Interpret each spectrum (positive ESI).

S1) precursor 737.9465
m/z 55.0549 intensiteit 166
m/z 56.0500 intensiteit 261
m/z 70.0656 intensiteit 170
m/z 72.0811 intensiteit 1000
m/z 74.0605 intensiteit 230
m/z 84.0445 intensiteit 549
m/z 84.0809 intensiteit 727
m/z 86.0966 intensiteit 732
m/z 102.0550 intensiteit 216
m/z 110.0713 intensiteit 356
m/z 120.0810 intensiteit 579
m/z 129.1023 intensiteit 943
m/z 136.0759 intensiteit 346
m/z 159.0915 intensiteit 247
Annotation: Unassigned. Elutes at 3.9 min.

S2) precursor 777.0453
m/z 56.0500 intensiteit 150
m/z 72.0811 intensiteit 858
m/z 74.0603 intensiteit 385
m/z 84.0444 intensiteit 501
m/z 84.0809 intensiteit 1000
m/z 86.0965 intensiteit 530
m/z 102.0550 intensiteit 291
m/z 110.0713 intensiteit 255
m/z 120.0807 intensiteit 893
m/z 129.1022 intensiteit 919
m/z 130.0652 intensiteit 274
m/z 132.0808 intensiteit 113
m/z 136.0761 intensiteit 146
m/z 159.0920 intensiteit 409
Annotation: Unassigned. Elutes at 3.9 min.

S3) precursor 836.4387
m/z 55.0548 intensiteit 80 (C4H7+)
m/z 70.0655 intensiteit 211 (C4H8N+)
m/z 72.0811 intensiteit 603 (C4H10N+)
m/z 74.0603 intensiteit 88 (C3H8NO+)
m/z 84.0446 intensiteit 267 (C4H6NO+)
m/z 84.0809 intensiteit 341 (C5H10N+)
m/z 86.0965 intensiteit 730 (C5H12N+)
m/z 87.0553 intensiteit 108 (C3H7N2O+)
m/z 102.0551 intensiteit 158 (C4H8NO2+)
m/z 120.0809 intensiteit 1000 (C8H10N+)
m/z 121.0843 intensiteit 126
m/z 129.1022 intensiteit 297 (C6H13N2O+)
m/z 136.0757 intensiteit 208 (C8H10NO+)
m/z 159.0918 intensiteit 122 (C10H11N2+)
Annotation: Best ion formula, uncertain: C39H62N7O13+. This scan alone may not settle the call. Elutes at 4.2 min.

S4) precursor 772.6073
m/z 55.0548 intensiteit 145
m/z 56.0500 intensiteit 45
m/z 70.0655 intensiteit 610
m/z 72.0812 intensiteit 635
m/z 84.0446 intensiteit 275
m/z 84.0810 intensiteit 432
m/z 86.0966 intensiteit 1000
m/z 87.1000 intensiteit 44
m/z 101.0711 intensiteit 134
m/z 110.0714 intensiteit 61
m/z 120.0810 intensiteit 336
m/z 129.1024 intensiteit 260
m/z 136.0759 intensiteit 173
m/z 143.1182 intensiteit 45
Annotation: No annotation. Elutes at 4.7 min.

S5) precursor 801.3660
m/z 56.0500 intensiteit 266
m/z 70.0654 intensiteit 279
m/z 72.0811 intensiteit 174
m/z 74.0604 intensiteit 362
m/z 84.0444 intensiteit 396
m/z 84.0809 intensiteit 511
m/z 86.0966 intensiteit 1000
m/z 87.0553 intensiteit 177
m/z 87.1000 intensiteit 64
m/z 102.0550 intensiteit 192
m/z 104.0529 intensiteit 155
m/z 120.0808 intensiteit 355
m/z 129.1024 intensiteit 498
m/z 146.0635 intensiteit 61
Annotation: Not annotated. Elutes at 4.1 min.

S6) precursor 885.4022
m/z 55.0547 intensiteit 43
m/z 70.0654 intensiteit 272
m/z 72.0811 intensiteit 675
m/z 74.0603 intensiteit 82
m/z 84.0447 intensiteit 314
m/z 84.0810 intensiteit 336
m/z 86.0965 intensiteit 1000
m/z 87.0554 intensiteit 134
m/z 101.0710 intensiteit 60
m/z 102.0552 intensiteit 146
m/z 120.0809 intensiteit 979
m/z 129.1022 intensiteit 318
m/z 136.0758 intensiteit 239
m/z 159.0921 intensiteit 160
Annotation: Unknown. Elutes at 4.3 min.

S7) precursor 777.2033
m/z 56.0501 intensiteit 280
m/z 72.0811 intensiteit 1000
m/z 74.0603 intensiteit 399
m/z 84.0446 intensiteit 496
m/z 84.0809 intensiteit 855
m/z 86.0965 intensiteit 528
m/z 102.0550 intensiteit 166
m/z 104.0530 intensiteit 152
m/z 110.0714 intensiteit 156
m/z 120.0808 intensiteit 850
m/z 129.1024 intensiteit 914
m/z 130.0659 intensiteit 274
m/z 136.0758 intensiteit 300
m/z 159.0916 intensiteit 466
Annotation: No confident match or formula. Elutes at 3.9 min.

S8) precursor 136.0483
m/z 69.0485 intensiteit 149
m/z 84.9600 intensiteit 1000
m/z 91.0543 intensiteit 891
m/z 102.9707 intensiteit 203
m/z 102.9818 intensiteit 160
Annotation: Composition C4H7N3NaO+; not identified further. This ion alone may not settle the call. Elutes at 2.7 min.

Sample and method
Sample metadata: blank or medium control
